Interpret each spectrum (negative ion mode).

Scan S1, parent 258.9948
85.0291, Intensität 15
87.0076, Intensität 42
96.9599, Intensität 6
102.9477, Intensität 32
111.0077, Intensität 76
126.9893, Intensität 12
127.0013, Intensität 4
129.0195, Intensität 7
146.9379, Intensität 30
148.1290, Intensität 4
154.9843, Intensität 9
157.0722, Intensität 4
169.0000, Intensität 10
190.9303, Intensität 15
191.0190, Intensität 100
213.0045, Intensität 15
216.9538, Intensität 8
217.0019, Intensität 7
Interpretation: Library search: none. Formula: undetermined. The spectrum may be mixed. Retention 128 s. Collision energy 40.

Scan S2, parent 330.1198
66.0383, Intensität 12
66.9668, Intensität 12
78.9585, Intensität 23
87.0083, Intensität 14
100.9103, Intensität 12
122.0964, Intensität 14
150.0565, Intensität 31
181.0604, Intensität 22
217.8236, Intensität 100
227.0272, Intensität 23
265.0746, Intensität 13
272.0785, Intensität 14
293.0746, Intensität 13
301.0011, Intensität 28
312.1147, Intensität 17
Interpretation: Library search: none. Formula: undetermined. The spectrum may be mixed. Retention 126 s. Collision energy 40.

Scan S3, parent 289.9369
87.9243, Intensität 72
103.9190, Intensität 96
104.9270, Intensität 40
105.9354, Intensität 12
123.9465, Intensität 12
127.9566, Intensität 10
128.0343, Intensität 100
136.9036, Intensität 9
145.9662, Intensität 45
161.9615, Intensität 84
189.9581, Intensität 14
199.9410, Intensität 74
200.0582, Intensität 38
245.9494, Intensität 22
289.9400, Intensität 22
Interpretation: Reads as inorganic or metal-containing ion. Retention 128 s. Collision energy 40.

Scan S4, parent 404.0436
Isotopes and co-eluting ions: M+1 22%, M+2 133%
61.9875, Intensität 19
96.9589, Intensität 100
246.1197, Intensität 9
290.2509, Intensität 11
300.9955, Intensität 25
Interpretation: Reads as inorganic or metal-containing ion. This scan alone may not settle the call. Retention 127 s. Collision energy 40.

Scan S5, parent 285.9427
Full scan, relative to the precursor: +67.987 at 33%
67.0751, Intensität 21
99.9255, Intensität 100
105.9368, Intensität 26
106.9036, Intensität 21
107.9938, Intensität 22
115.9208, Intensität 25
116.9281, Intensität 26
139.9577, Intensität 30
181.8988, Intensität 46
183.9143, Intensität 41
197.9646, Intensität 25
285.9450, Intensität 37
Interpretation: Reads as inorganic or metal-containing ion. Retention 125 s. Collision energy 40.

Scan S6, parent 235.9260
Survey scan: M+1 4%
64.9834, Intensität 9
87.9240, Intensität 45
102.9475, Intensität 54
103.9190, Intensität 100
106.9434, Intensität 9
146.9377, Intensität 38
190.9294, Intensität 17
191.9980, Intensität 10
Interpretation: Reads as inorganic or metal-containing ion. Retention 126 s. Collision energy 40.

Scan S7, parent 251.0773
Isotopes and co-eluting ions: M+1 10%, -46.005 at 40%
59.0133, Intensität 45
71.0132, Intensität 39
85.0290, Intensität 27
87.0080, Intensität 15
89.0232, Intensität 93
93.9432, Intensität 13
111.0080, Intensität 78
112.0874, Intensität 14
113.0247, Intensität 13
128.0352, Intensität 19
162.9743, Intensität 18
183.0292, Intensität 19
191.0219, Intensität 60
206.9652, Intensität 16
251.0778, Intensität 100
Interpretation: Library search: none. Formula: undetermined. Losses from the precursor: C6H10O5 to 89.0232, C6H12O6 to 71.0132. Retention 128 s. Collision energy 40.

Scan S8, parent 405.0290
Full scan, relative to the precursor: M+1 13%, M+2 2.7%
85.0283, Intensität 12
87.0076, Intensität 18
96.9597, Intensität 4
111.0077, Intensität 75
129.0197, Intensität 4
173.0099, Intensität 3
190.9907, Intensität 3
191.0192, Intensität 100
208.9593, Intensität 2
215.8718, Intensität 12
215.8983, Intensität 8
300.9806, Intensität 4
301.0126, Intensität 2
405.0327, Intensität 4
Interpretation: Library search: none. Formula: undetermined. Retention 126 s. Collision energy 40.

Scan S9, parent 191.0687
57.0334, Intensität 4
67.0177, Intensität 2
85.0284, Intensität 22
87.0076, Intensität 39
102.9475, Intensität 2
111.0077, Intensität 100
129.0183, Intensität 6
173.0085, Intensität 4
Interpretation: Best ion formula, uncertain: C6H11N2O5-. The spectrum may be mixed. Retention 130 s. Collision energy 40.
Fragment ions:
- 129.0183: C5H5O4- (CH6N2O lost)
- 111.0077: C5H3O3- (CH8N2O2 lost)
- 87.0076: C3H3O3- (C3H8N2O2 lost)
- 85.0284: C4H5O2- (C2H6N2O3 lost)
- 57.0334: C3H5O- (C3H6N2O4 lost)

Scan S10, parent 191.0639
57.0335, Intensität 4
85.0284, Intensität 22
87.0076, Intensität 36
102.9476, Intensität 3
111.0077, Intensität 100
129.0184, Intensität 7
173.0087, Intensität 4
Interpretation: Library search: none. Formula: undetermined. The spectrum may be mixed. Retention 126 s. Collision energy 40.

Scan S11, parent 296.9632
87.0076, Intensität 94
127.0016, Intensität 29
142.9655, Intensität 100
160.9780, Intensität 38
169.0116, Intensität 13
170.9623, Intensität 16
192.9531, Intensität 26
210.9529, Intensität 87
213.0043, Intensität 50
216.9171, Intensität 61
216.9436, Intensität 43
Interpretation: Reads as inorganic or metal-containing ion. The spectrum may be mixed. Retention 126 s. Collision energy 40.

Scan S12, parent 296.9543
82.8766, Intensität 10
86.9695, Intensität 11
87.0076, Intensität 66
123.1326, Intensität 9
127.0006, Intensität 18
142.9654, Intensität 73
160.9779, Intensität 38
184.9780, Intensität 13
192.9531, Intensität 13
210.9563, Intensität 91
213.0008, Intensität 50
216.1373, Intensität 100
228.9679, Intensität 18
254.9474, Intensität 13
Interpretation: Reads as inorganic or metal-containing ion. The spectrum may be mixed. Retention 126 s. Collision energy 40.

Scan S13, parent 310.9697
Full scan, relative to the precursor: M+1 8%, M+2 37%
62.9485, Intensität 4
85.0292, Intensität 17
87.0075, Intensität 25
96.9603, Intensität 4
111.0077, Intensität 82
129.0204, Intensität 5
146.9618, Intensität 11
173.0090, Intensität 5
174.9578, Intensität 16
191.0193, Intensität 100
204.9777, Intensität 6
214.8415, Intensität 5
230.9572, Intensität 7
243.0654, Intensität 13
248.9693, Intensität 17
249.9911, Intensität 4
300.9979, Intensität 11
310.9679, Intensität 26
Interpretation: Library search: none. Formula: undetermined. Retention 126 s. Collision energy 40.

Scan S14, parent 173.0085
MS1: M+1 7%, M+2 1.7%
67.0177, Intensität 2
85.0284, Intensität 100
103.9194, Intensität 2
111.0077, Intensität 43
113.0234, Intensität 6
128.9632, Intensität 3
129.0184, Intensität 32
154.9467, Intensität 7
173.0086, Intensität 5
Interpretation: [M-H]- of C6H6O6, probably Aconitic acid, O=C(O)C=C(CC(=O)O)C(=O)O. Likely class: Carboxylic acids and derivatives. Retention 130 s. Collision energy 40.
Fragment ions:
- 173.0086: precursor
- 129.0184: C5H5O4- (CO2 lost)
- 111.0077: C5H3O3- (CH2O3 lost)
- 85.0284: C4H5O2- (C2O4 lost)
Candidates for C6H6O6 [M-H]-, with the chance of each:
- Aconitic acid, O=C(O)C=C(CC(=O)O)C(=O)O, p=87%
- something else, p=13%

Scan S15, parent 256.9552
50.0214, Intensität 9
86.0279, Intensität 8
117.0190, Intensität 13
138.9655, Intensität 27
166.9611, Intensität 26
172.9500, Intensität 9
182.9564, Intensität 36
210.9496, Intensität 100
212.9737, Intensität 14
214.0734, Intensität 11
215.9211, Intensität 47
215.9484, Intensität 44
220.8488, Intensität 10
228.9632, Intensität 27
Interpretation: Reads as inorganic or metal-containing ion. This scan alone may not settle the call. The spectrum may be mixed. Retention 127 s. Collision energy 40.

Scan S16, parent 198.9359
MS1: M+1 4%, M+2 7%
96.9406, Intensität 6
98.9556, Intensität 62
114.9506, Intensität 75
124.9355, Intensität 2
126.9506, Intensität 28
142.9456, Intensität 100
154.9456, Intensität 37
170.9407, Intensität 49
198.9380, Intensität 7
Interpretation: Reads as inorganic or metal-containing ion. Retention 131 s. Collision energy 40.

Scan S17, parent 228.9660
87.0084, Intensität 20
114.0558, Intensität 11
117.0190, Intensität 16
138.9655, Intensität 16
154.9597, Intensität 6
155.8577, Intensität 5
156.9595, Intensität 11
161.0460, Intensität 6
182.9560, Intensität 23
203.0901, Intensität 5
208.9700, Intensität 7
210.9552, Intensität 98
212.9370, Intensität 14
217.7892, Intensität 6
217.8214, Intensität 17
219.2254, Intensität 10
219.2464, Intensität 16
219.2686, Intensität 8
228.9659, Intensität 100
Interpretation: Reads as inorganic or metal-containing ion. The spectrum may be mixed. Retention 126 s. Collision energy 40.

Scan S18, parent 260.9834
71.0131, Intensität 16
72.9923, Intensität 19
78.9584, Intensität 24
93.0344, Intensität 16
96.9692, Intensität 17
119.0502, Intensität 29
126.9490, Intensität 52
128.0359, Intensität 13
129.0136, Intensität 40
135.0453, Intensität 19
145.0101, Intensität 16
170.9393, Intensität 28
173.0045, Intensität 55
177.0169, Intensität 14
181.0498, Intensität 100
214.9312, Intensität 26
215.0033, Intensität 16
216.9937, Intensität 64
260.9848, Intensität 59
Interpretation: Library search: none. Formula: undetermined. The spectrum may be mixed. Retention 126 s. Collision energy 40.

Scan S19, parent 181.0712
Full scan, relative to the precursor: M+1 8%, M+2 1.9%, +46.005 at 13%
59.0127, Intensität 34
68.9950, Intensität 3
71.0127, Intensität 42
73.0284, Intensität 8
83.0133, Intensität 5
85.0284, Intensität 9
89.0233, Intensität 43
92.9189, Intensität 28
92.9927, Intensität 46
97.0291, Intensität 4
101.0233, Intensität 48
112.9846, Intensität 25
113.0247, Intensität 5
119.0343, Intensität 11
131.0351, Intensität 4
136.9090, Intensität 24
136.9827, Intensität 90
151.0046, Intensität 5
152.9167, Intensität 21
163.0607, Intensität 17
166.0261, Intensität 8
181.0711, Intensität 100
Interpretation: The ion is C6H13O6-. Retention 129 s. Collision energy 40.

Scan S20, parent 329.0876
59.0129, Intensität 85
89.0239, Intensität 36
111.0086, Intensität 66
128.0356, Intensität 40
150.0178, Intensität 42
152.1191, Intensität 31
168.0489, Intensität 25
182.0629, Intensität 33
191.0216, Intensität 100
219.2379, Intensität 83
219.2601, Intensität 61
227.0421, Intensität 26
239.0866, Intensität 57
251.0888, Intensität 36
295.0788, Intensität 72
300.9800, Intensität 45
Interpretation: Best ion formula, uncertain: C14H17O9-. The spectrum may be mixed. Retention 127 s. Collision energy 40.

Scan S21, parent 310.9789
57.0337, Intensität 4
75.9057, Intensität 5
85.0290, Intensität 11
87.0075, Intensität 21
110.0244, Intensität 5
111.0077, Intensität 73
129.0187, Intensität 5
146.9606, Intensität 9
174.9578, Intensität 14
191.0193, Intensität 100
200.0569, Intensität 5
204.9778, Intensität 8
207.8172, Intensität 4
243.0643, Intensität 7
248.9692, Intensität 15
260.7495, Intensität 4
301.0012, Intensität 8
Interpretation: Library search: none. Formula candidates: C10H8BrN4O3-, score 0.09. The spectrum may be mixed. Retention 125 s. Collision energy 40.

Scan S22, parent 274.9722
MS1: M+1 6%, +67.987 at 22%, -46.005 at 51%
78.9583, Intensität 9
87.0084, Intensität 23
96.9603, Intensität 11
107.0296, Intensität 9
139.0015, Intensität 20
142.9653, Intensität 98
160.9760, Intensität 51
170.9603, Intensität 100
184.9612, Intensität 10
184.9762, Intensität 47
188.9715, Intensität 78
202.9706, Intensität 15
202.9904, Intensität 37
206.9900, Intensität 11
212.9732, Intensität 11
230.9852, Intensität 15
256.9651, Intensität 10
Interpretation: Reads as inorganic or metal-containing ion. Retention 126 s. Collision energy 40.

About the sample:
Organism: Triticum aestivum
Acquired on: Thermo Q Exactive HF-X Orbitrap
Study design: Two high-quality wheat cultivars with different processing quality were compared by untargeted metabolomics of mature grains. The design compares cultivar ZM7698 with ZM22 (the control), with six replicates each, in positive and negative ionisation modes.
Extract: 80% methanol
Method: negative polarity, C18
Material: grain
Strain: Zhengmai 7698
Run details: sample source: wheat grains
Data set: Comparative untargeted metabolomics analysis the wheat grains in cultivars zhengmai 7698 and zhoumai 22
